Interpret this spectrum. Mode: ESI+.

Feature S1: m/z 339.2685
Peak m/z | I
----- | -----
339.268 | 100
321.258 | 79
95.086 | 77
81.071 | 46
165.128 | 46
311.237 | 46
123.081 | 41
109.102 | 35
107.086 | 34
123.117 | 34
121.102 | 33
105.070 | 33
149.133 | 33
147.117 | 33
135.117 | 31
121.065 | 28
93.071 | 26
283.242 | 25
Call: By mass alone: 165.128 C11H17O+, 149.133 C11H17+, 147.117 C11H15+, 135.117 C10H15+, 123.117 C9H15+, 123.081 C8H11O+, 121.102 C9H13+, 121.065 C8H9O+, 109.102 C8H13+, 107.086 C8H11+, 105.070 C8H9+, 95.086 C7H11+. Retention 2742 s.

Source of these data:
Organism or sample type: Aspergillus terreus
Mass spectrometer: Q Exactive
Project: FAC-MS A terreus
Tags: FAC-MS
